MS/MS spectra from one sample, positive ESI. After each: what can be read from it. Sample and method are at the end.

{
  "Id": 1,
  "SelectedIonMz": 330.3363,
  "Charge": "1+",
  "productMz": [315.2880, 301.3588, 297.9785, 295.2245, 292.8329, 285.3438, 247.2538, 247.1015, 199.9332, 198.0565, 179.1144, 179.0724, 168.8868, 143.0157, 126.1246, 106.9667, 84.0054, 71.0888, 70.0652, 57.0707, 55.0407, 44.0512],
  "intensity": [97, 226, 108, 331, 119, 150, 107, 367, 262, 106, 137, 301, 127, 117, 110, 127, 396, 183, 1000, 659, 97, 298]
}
Ion formula probably C20H44NO2+. Some main peaks are unassigned, so the spectrum may be mixed. Eluted at 58 s.

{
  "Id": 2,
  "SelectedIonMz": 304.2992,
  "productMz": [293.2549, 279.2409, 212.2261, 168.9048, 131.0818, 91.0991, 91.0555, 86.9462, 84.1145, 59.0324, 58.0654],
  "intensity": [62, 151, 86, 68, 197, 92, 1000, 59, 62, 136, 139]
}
Tentatively Benzododecinium, CCCCCCCCCCCC[N+](C)(C)Cc1ccccc1 or a related isomer (C21H38N, [M]+). Eluted at 66 s.

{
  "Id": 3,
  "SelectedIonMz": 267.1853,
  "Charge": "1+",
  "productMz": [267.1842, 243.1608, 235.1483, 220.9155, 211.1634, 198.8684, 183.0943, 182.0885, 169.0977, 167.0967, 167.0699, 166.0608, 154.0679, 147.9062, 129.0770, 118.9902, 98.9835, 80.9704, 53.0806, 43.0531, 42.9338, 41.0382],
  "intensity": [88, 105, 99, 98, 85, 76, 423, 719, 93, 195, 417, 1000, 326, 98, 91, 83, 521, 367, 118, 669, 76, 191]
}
No annotation. Eluted at 69 s.

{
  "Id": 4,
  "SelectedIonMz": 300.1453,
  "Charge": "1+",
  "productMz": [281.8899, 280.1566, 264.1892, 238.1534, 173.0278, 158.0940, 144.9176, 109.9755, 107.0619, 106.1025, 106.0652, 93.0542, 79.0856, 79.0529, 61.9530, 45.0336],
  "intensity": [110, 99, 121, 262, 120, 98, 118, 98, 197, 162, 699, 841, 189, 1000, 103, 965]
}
Unknown. Eluted at 69 s.

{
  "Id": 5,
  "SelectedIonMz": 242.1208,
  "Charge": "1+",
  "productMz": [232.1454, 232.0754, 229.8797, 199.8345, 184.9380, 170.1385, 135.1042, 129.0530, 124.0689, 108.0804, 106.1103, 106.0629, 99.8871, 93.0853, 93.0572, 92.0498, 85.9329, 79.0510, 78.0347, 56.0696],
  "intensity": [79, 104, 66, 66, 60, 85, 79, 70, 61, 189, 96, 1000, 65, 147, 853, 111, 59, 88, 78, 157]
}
Ion formula probably C12H20NO2S+. This scan alone may not settle the call. Some main peaks are unassigned, so the spectrum may be mixed. Eluted at 78 s.

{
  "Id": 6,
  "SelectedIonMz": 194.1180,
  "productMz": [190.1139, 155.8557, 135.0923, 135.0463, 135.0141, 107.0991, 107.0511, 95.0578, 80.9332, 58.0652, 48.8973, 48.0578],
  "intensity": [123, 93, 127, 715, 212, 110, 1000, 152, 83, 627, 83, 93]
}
Ion formula probably C11H16NO2+. This spectrum alone may not be enough to confirm it. Some main peaks are unassigned, so the spectrum may be mixed. Eluted at 79 s.

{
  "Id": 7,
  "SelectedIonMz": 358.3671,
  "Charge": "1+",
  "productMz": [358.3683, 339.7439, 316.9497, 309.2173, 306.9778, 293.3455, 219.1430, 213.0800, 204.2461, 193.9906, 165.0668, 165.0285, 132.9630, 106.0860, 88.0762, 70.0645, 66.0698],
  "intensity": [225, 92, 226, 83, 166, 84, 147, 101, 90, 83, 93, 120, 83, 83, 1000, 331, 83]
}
Not annotated. Eluted at 80 s.

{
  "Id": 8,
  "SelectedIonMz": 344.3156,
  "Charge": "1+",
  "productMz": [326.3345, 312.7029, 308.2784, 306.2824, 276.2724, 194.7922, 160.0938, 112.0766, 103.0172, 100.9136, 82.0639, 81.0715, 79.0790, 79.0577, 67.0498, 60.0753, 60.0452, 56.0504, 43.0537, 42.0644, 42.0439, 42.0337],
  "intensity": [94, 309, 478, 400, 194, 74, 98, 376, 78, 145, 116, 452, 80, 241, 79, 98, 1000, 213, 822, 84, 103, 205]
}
Ion formula probably C20H42NO3+. Eluted at 81 s.

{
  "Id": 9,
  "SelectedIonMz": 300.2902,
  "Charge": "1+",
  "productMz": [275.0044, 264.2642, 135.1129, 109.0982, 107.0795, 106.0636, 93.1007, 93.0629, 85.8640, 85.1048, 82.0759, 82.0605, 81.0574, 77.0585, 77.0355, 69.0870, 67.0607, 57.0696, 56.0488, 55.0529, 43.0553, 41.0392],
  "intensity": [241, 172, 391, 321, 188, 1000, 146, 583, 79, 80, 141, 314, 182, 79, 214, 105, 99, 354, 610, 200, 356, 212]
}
Ion formula probably C18H38NO2+. Some main peaks are unassigned, so the spectrum may be mixed. Eluted at 83 s.

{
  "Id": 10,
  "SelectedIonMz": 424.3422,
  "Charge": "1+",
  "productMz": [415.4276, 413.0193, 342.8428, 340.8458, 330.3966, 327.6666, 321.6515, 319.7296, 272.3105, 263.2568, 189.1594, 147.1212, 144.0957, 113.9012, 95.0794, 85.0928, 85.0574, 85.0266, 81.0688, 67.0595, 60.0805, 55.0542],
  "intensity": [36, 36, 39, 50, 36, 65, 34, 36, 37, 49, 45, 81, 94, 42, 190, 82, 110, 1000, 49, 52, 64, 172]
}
Composition C25H46NO4+; not identified further. Some main peaks are unassigned, so the spectrum may be mixed. Eluted at 86 s.

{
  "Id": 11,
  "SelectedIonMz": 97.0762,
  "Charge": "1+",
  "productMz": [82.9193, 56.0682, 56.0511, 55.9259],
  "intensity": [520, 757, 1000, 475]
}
Ion formula probably C5H9N2+. Some main peaks are unassigned, so the spectrum may be mixed. Eluted at 92 s.

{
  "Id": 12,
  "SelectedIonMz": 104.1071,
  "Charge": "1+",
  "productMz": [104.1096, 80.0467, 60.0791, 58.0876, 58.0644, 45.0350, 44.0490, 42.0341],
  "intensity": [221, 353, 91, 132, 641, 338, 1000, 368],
  "annotation": ["", "", "", "", "C3H8N+ dimethyliminium", "", "C2H6N+ loss of C3H8O", "C2H4N+ loss of C3H10O"]
}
[M]+ of C5H14NO, probably Choline, C[N+](C)(C)CCO. Eluted at 94 s.
Chance of each structure for C5H14NO [M]+: Choline, C[N+](C)(C)CCO (85%) | none of these (15%)

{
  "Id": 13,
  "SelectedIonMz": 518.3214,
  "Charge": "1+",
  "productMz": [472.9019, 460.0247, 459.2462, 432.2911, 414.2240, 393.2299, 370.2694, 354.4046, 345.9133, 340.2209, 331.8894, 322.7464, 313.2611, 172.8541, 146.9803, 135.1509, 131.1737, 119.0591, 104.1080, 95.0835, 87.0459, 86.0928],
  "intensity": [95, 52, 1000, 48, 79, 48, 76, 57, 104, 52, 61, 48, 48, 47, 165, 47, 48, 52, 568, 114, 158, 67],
  "annotation": ["", "", "C21H41NaO7P+ loss of C3H9N", "", "", "", "", "", "", "", "", "", "", "", "C2H5NaO4P+", "", "", "", "", "", "", ""]
}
Tentatively the lipid LPC 16:0 (C24H50NO7P, [M+Na]+). This spectrum alone may not be enough to confirm it. Eluted at 96 s.

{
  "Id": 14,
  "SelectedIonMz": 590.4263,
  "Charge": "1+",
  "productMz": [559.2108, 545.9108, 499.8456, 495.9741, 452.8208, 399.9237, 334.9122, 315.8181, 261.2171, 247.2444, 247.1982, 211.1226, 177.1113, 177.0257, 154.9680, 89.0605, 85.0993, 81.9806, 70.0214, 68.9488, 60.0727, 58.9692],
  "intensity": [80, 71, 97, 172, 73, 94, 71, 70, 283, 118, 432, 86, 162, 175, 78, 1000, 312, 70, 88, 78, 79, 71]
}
Likely formula C31H56O9 ([M+NH4]+, ion C31H60NO9+). Eluted at 105 s.

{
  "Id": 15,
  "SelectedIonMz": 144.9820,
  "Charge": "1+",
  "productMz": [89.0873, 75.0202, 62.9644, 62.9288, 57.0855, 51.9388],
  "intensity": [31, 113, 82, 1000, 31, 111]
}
Reads as inorganic or metal-containing ion. Eluted at 106 s.

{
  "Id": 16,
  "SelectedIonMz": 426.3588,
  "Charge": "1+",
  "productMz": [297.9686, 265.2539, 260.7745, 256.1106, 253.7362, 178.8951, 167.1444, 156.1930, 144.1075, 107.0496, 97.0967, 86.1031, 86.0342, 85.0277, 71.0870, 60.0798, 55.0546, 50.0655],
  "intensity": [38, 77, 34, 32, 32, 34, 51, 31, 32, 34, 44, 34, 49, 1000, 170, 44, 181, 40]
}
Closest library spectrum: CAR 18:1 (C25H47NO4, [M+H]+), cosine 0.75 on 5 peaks; too weak to name it. Ranked ion formulas (unconfirmed): C25H48NO4+ 0.10. Eluted at 109 s.

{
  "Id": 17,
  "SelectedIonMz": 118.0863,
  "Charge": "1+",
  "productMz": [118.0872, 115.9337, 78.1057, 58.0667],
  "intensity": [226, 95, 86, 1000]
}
Composition C5H12NO2+; not identified further. Some main peaks are unassigned, so the spectrum may be mixed. Eluted at 114 s.

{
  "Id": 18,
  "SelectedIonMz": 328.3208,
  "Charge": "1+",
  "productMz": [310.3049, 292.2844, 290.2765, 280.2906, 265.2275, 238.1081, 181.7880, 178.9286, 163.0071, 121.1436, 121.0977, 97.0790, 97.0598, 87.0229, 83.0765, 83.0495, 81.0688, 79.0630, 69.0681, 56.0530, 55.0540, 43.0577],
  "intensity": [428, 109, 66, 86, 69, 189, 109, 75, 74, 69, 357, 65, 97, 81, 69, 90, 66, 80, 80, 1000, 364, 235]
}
Ion formula probably C20H42NO2+. Some main peaks are unassigned, so the spectrum may be mixed. Eluted at 123 s.

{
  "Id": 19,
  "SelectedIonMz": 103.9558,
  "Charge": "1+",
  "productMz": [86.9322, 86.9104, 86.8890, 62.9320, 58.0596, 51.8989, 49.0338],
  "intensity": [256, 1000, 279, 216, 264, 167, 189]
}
Reads as inorganic or metal-containing ion. Eluted at 124 s.

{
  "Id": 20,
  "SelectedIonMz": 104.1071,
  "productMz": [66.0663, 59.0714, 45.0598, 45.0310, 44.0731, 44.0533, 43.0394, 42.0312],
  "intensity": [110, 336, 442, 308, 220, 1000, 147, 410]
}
Composition C5H14NO+; not identified further. Some main peaks are unassigned, so the spectrum may be mixed. Eluted at 140 s.

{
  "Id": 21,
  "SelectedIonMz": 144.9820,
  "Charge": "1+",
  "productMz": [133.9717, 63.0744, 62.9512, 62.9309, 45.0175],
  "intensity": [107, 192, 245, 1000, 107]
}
Reads as inorganic or metal-containing ion. Eluted at 145 s.

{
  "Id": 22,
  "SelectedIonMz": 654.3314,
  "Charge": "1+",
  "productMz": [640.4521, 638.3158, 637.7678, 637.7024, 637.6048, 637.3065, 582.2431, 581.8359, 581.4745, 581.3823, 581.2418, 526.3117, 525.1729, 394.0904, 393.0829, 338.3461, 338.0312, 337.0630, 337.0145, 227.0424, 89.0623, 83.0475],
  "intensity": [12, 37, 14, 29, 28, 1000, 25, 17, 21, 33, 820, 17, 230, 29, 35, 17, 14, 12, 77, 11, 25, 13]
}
Ion formula probably C33H54NO8P2+. This spectrum alone may not be enough to confirm it. Eluted at 158 s.

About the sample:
Sample: run type: pooled QC; method: Q-TOF LC-MS/MS positive mode
Dataset: Metabolomics Workbench ST000330 - GNPS - Effects of Zinc on GI tract metabolites (Part 1: Esophagus)
Accession: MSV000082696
